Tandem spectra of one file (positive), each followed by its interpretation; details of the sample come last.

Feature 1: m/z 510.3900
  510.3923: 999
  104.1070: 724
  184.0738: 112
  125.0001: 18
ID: Likely the lipid LPC O-18:0 (C26H56NO6P, [M+H]+). Elutes at 10.1 min.
Fragment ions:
- 104.1070 C5H14NO+
- 184.0738 C5H15NO4P+
- 510.3923 precursor

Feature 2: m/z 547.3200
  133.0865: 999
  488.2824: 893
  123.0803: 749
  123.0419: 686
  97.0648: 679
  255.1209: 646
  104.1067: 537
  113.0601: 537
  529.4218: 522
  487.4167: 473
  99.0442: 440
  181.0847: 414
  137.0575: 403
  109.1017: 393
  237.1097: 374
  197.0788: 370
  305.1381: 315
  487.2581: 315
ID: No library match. No formula scored well. Fragments with one fitting formula: 133.0865 C6H13O3+, 113.0601 C6H9O2+, 109.1017 C8H13+, 104.1067 C5H14NO+, 99.0442 C5H7O2+. Elutes at 9.8 min.

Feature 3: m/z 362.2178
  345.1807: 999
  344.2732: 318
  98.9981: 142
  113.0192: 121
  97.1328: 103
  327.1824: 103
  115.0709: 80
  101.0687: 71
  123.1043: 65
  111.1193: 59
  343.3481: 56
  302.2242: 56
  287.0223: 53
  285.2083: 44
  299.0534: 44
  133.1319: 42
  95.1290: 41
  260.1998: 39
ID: Composition C17H32NO7+; not identified further. This scan alone may not settle the call. Elutes at 10.3 min.

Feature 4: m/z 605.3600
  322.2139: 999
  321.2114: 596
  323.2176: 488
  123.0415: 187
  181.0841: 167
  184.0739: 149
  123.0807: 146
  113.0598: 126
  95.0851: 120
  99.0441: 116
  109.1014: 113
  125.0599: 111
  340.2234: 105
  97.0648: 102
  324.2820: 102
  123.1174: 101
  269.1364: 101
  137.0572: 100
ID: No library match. No formula scored well. Fragments with one fitting formula: 125.0599 C7H9O2+, 123.1174 C9H15+, 123.0807 C8H11O+, 113.0598 C6H9O2+, 109.1014 C8H13+, 99.0441 C5H7O2+, 97.0648 C6H9O+, 95.0851 C7H11+. Elutes at 9.9 min.

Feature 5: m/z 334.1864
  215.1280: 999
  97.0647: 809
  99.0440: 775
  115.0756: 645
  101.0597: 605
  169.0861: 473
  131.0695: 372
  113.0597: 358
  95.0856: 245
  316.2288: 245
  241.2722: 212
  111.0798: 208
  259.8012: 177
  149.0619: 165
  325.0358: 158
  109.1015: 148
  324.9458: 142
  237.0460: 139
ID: Tentative composition C15H28NO7+. The call may need more than this one scan. Elutes at 10.3 min.
Fragment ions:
- 95.0856 C7H11+
- 97.0647 C6H9O+
- 99.0440 C5H7O2+
- 101.0597 C5H9O2+
- 109.1015 C8H13+
- 111.0798 C7H11O+
- 113.0597 C6H9O2+
- 115.0756 C6H11O2+
- 131.0695 C6H11O3+
- 169.0861 C9H13O3+ (C6H15NO4 lost)
- 215.1280 C11H19O4+ (C4H9NO3 lost)

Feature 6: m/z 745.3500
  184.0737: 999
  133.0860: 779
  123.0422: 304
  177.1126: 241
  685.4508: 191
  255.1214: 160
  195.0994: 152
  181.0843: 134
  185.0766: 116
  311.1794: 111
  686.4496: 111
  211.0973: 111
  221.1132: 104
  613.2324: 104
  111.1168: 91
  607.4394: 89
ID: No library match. No formula scored well. Fragments with one fitting formula: 133.0860 C6H13O3+, 111.1168 C8H15+. Elutes at 10.2 min.

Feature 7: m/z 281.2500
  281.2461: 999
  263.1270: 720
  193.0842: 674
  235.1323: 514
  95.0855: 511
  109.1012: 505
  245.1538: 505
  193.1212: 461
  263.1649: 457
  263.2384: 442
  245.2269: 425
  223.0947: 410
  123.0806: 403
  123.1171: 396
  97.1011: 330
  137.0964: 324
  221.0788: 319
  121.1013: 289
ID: Tentative composition C18H33O2+. Elutes at 9.8 min.
Fragment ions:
- 95.0855 C7H11+ (C11H22O2 lost)
- 97.1011 C7H13+ (C11H20O2 lost)
- 109.1012 C8H13+ (C10H20O2 lost)
- 121.1013 C9H13+ (C9H20O2 lost)
- 123.0806 C8H11O+ (C10H22O lost)
- 123.1171 C9H15+ (C9H18O2 lost)
- 137.0964 C9H13O+ (C9H20O lost)
- 245.2269 C18H29+ (2 H2O lost)
- 263.2384 C18H31O+ (H2O lost)
- 281.2461 precursor

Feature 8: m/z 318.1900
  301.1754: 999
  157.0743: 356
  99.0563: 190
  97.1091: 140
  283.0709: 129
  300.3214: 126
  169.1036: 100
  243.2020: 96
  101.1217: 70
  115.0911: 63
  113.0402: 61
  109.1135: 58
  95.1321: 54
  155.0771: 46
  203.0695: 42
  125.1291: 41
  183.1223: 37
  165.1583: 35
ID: Composition C15H28NO6+; not identified further. This scan alone may not settle the call. Much of the strong signal is not assigned to this ion. Elutes at 10.2 min.

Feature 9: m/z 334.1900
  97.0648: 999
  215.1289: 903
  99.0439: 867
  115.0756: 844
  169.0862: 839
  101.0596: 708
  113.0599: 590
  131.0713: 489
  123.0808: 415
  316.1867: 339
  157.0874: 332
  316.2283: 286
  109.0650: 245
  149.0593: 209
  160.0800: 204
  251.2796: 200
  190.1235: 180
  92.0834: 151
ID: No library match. No formula scored well. Fragments with one fitting formula: 123.0808 C8H11O+, 115.0756 C6H11O2+, 113.0599 C6H9O2+, 109.0650 C7H9O+. Elutes at 9.7 min.

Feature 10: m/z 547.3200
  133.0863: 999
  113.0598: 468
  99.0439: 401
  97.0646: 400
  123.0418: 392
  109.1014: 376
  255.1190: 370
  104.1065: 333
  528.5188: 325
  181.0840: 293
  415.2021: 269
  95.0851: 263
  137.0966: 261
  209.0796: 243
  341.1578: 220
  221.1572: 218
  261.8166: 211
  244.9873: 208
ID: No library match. No formula scored well. Fragments with one fitting formula: 137.0966 C9H13O+, 133.0863 C6H13O3+, 113.0598 C6H9O2+, 109.1014 C8H13+, 104.1065 C5H14NO+, 95.0851 C7H11+. Elutes at 10.1 min.

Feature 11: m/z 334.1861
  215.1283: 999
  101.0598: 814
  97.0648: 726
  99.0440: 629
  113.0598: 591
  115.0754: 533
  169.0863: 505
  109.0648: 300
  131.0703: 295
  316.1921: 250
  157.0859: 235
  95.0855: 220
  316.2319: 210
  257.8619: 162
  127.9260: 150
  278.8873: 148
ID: Tentative composition C15H28NO7+. The call may need more than this one scan. Elutes at 10.1 min.
Fragment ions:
- 95.0855 C7H11+
- 97.0648 C6H9O+
- 99.0440 C5H7O2+
- 101.0598 C5H9O2+
- 109.0648 C7H9O+
- 113.0598 C6H9O2+
- 115.0754 C6H11O2+
- 131.0703 C6H11O3+
- 157.0859 C8H13O3+ (C7H15NO4 lost)
- 169.0863 C9H13O3+ (C6H15NO4 lost)
- 215.1283 C11H19O4+ (C4H9NO3 lost)

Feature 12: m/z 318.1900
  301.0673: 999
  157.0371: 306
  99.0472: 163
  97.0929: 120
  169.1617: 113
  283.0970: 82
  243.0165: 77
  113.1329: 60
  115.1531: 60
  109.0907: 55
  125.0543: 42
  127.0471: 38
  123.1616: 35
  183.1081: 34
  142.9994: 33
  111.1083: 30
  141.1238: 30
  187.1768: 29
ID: Composition C15H28NO6+; not identified further. This scan alone may not settle the call. Much of the strong signal is not assigned to this ion. Elutes at 10.4 min.

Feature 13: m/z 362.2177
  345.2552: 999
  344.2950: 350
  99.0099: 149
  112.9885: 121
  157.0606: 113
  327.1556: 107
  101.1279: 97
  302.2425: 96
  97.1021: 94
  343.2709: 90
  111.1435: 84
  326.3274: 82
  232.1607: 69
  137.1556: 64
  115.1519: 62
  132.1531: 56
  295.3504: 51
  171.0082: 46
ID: Composition C17H32NO7+; not identified further. This scan alone may not settle the call. Elutes at 9.7 min.

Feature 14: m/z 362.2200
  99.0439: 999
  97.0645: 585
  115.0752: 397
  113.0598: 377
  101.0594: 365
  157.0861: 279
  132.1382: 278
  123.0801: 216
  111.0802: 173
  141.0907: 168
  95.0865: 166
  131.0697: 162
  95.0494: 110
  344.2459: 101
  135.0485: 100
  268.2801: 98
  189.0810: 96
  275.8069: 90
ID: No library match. No formula scored well. Fragments with one fitting formula: 157.0861 C8H13O3+, 132.1382 C7H18NO+, 113.0598 C6H9O2+, 95.0494 C6H7O+. Elutes at 9.9 min.

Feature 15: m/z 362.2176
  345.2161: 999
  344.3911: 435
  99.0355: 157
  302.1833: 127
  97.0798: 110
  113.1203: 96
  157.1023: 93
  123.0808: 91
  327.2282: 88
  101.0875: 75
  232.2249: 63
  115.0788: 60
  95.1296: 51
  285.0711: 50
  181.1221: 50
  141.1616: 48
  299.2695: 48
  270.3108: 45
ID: Composition C17H32NO7+; not identified further. This scan alone may not settle the call. Elutes at 10.1 min.
Fragment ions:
- 123.0808 C8H11O+
- 157.1023 C12H13+
- 181.1221 C11H17O2+ (C6H15NO5 lost)

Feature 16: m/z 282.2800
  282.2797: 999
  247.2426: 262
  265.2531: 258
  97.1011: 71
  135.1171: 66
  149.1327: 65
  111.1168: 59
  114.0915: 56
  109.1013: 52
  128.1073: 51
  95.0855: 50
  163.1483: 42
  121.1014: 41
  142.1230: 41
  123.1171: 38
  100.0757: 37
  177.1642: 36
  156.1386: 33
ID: A weak lead: FA 18:1 amide, C18H35NO, [M+H]+. Elutes at 9.8 min.
Fragment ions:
- 95.0855 C7H11+ (C11H25NO lost)
- 97.1011 C7H13+ (C11H23NO lost)
- 100.0757 C5H10NO+ (C13H26 lost)
- 109.1013 C8H13+ (C10H23NO lost)
- 111.1168 C8H15+ (C10H21NO lost)
- 114.0915 C6H12NO+ (C12H24 lost)
- 121.1014 C9H13+ (C9H23NO lost)
- 123.1171 C9H15+ (C9H21NO lost)
- 128.1073 C7H14NO+ (C11H22 lost)
- 135.1171 C10H15+ (C8H21NO lost)
- 142.1230 C8H16NO+ (C10H20 lost)
- 149.1327 C11H17+ (C7H19NO lost)
- 156.1386 C9H18NO+ (C9H18 lost)
- 247.2426 C18H31+ (H2O + NH3 lost)
- 265.2531 C18H33O+ (NH3 lost)
- 282.2797 precursor

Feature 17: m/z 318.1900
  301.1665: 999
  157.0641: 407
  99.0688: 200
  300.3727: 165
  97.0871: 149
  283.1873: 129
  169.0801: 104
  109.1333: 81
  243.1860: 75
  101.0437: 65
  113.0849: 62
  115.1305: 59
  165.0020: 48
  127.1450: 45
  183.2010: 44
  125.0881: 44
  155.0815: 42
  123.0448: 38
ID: Tentative composition C15H28NO6+. This scan alone may not settle the call. Elutes at 9.7 min.

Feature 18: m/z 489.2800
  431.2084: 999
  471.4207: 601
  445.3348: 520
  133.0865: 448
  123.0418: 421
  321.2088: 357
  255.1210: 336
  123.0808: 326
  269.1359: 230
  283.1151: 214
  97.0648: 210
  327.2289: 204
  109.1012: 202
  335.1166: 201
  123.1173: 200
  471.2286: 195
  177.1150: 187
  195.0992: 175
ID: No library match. No formula scored well. Neutral losses: C6H10O5 to 327.2289. Fragments with one fitting formula: 133.0865 C6H13O3+, 123.1173 C9H15+, 123.0808 C8H11O+, 109.1012 C8H13+. Elutes at 9.8 min.

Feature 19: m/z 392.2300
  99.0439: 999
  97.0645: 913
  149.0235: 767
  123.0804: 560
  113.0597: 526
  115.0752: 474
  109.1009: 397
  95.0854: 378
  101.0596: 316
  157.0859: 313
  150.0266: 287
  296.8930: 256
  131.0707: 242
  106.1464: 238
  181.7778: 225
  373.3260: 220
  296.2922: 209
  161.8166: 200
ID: Tentative composition C18H34NO8+. This scan alone may not settle the call. Elutes at 10.4 min.
Fragment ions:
- 95.0854 C7H11+
- 97.0645 C6H9O+
- 99.0439 C5H7O2+
- 101.0596 C5H9O2+
- 109.1009 C8H13+
- 113.0597 C6H9O2+
- 115.0752 C6H11O2+
- 123.0804 C8H11O+
- 131.0707 C6H11O3+
- 149.0235 C8H5O3+
- 157.0859 C8H13O3+

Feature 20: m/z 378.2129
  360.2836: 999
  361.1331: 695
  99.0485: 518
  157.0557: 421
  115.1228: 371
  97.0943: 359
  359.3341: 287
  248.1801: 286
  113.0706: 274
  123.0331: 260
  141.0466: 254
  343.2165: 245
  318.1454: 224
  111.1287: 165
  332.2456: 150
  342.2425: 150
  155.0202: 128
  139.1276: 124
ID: Tentative composition C17H32NO8+. This scan alone may not settle the call. Elutes at 10.1 min.

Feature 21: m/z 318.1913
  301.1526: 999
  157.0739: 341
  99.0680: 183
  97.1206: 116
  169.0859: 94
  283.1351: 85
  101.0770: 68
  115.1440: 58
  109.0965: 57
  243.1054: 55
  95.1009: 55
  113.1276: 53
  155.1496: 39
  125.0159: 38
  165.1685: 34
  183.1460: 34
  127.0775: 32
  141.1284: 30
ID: Composition C15H28NO6+; not identified further. This scan alone may not settle the call. Elutes at 10.0 min.

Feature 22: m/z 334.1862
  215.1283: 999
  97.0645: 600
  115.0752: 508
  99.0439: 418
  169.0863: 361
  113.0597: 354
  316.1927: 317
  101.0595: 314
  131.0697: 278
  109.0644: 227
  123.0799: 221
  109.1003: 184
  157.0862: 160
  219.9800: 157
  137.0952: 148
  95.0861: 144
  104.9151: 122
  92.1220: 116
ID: Tentative composition C15H28NO7+. The call may need more than this one scan. Elutes at 9.9 min.
Fragment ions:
- 95.0861 C7H11+
- 97.0645 C6H9O+
- 99.0439 C5H7O2+
- 101.0595 C5H9O2+
- 109.0644 C7H9O+
- 109.1003 C8H13+
- 113.0597 C6H9O2+
- 115.0752 C6H11O2+
- 123.0799 C8H11O+
- 131.0697 C6H11O3+
- 157.0862 C8H13O3+ (C7H15NO4 lost)
- 169.0863 C9H13O3+ (C6H15NO4 lost)
- 215.1283 C11H19O4+ (C4H9NO3 lost)

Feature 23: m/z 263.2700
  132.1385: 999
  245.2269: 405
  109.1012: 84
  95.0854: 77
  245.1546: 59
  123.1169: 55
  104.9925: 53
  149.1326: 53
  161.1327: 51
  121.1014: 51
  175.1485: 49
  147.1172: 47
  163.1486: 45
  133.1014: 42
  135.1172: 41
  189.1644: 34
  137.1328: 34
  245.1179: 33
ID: Tentative composition C14H35N2O2+. Elutes at 9.8 min.
Fragment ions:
- 95.0854 C7H11+ (C7H24N2O2 lost)
- 109.1012 C8H13+ (C6H22N2O2 lost)
- 121.1014 C9H13+ (C5H22N2O2 lost)
- 123.1169 C9H15+ (C5H20N2O2 lost)
- 132.1385 C7H18NO+ (C7H17NO lost)
- 135.1172 C10H15+ (C4H20N2O2 lost)

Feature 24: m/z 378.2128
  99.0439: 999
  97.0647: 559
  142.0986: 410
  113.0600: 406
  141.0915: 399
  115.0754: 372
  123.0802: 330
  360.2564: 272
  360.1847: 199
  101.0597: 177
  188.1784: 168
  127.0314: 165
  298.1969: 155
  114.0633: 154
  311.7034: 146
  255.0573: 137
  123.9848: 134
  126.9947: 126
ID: Tentative composition C17H32NO8+. This scan alone may not settle the call. Elutes at 9.9 min.
Fragment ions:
- 97.0647 C6H9O+
- 99.0439 C5H7O2+
- 101.0597 C5H9O2+
- 113.0600 C6H9O2+
- 115.0754 C6H11O2+
- 123.0802 C8H11O+
- 141.0915 C8H13O2+

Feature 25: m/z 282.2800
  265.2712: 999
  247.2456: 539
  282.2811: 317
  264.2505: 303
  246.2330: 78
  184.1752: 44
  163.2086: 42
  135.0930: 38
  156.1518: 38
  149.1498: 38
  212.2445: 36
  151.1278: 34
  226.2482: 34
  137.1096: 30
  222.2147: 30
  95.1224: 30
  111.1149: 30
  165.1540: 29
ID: Composition C18H36NO+; not identified further. This scan alone may not settle the call. Much of the strong signal is not assigned to this ion. Elutes at 9.8 min.

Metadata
Organism: Homo sapiens
MS platform: LTQ Velos ETD
Sample: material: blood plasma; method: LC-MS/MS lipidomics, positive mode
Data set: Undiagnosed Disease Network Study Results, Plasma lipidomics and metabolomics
